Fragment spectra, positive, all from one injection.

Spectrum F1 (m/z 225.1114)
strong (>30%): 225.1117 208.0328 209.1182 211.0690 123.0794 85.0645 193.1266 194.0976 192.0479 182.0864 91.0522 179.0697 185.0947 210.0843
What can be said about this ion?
Ion formula C12H17O4+; adduct and structure open. This scan alone may not settle the call. Some main peaks are unassigned, so the spectrum may be mixed. It comes off at 3.6 min.

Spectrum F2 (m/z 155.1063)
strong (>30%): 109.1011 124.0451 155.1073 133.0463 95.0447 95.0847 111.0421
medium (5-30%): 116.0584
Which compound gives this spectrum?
Likely formula C9H14O2 ([M+H]+, ion C9H15O2+). It comes off at 3.6 min.

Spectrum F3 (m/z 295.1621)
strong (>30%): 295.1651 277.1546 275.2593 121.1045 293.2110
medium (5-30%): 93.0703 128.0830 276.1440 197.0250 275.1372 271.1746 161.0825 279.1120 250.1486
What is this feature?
Ion formula probably C13H24N2NaO4+. Another ion of the same compound would help confirm this. It comes off at 3.6 min.

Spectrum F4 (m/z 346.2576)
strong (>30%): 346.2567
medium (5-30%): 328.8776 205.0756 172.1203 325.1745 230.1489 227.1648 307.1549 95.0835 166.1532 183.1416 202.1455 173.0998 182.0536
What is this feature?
Ion formula probably C18H36NO5+. This scan alone may not settle the call. Some main peaks are unassigned, so the spectrum may be mixed. It comes off at 3.6 min.

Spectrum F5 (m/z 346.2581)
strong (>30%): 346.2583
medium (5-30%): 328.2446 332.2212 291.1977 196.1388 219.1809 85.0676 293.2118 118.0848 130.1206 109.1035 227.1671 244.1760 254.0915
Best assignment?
Ion formula probably C18H36NO5+. This scan alone may not settle the call. It comes off at 3.7 min.

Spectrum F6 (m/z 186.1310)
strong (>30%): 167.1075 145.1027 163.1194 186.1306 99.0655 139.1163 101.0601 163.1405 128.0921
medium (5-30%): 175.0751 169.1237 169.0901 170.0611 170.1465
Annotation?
No formula scored well. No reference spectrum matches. It comes off at 3.7 min.

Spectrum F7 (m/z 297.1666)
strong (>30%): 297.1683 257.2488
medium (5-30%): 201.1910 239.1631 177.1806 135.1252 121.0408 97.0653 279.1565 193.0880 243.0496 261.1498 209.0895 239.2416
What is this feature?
Mass differences fit H2O to 279.1565. By mass alone: 97.0653 C6H9O+. No formula scored well. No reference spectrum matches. It comes off at 3.7 min.

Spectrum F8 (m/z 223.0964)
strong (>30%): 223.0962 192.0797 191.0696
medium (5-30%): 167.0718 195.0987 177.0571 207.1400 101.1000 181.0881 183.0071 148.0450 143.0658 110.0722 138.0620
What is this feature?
Likely formula C12H14O4 ([M+H]+, ion C12H15O4+). It comes off at 3.7 min.

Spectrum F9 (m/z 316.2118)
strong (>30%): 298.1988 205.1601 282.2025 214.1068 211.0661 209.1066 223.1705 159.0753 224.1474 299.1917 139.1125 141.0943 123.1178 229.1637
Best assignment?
Ion formula probably C16H30NO5+. Some main peaks are unassigned, so the spectrum may be mixed. It comes off at 3.7 min.

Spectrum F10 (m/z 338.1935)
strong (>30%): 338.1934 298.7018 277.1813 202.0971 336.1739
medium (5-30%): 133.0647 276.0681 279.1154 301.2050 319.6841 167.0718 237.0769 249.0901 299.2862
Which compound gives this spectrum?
Ion formula probably C16H29NNaO5+. Another ion of the same compound would help confirm this. Some main peaks are unassigned, so the spectrum may be mixed. It comes off at 3.7 min.

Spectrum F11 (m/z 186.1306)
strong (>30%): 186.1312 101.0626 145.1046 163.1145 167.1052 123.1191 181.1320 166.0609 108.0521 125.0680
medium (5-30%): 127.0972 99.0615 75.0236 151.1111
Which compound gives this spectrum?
No formula scored well. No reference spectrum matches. It comes off at 3.8 min.

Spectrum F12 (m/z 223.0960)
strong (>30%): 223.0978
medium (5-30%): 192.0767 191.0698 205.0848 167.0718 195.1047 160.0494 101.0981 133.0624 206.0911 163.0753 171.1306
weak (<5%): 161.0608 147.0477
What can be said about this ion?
Ion formula C12H15O4+; adduct and structure open. It comes off at 3.8 min.

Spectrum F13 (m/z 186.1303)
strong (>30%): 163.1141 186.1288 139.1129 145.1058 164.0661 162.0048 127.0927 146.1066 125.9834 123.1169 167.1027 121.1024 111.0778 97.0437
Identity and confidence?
By mass alone: 123.1169 C9H15+. No formula scored well. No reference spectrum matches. It comes off at 3.8 min.

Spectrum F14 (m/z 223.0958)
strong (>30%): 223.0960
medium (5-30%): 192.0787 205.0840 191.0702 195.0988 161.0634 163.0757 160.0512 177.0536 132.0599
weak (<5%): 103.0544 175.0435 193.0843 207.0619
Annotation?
Ion formula probably C12H15O4+. It comes off at 3.8 min.

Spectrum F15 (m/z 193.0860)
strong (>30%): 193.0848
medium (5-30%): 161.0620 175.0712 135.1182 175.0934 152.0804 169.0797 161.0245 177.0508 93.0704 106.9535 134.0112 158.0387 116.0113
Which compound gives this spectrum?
Likely formula C11H12O3 ([M+H]+, ion C11H13O3+). Some main peaks are unassigned, so the spectrum may be mixed. It comes off at 3.8 min.

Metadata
Source: Homo sapiens
Mass spectrometer: maXis
Preparation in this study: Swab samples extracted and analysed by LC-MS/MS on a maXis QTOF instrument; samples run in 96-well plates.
Material: skin of right hand
Study: Amazon skin and environmental samples
